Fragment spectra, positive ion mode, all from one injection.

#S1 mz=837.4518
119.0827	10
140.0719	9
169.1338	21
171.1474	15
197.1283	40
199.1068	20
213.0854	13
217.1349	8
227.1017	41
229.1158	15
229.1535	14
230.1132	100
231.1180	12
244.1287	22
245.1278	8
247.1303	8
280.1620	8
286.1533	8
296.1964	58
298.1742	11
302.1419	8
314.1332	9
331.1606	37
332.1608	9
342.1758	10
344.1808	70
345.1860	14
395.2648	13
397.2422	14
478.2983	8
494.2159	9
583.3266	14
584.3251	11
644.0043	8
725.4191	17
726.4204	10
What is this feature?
No confident match or formula. RT 326 s.

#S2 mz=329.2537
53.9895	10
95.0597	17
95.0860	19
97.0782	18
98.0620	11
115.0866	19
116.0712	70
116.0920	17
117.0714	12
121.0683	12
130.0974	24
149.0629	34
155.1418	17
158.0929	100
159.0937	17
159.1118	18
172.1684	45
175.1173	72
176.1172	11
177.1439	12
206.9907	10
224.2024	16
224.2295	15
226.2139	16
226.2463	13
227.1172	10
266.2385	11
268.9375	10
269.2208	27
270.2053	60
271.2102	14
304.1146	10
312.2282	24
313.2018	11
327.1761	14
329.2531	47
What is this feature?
Tentatively C10:0 N-Acyl Arginine, CCCCCCCCCC(=O)NC(CCCNC(=N)N)C(=O)O or a related isomer (C16H32N4O3, [M+H]+). This structure is predicted, not taken from a compound database. Confidence 0.73. RT 336 s.
Structure candidates for C16H32N4O3 [M+H]+, most likely first: 0.73 C10:0 N-Acyl Arginine, CCCCCCCCCC(=O)NC(CCCNC(=N)N)C(=O)O (in silico); 0.27 none of these
Assigned peaks: 329.2531 precursor; 312.2282 C16H30N3O3+; 270.2053 C15H28NO3+; 269.2208 C15H29N2O2+; 224.2024 C14H26NO+; 176.1172 C10H14N3+; 159.1118 C7H15N2O2+; 158.0929 C6H12N3O2+; 130.0974 C5H12N3O+; 117.0714 C9H9+; 116.0712 C5H10NO2+; 115.0866 C5H11N2O+; 98.0620 C5H8NO+; 97.0782 C5H9N2+; 95.0860 C7H11+; 95.0597 C5H7N2+

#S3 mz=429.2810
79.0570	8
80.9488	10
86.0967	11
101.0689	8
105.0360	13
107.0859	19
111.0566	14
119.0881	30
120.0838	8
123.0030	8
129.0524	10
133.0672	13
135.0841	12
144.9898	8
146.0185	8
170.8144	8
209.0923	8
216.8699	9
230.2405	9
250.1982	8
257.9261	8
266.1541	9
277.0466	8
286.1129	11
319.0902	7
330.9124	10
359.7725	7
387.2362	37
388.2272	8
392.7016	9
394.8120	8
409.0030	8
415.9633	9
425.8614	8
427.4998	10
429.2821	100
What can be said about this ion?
Precursor loses C3H6 to 387.2362. By mass alone: 111.0566 C5H7N2O+, 86.0967 C5H12N+. Commonly read as 86.0967 (leucine or isoleucine immonium), though other structures fit. RT 408 s.

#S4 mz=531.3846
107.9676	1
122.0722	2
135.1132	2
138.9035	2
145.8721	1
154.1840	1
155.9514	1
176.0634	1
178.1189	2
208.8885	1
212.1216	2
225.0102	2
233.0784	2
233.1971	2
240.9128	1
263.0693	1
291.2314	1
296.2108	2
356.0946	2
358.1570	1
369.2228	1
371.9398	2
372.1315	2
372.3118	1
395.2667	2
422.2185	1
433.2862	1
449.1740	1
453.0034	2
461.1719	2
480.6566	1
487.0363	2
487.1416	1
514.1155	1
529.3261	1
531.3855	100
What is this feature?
The ion is C27H56NaO8+. Another ion of the same compound would help confirm this. RT 491 s.

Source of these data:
Organism: Staphylococcus aureus
Mass spectrometer: maxis
Preparation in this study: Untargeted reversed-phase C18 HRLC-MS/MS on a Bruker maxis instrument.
Medium: CA-MHB
Study: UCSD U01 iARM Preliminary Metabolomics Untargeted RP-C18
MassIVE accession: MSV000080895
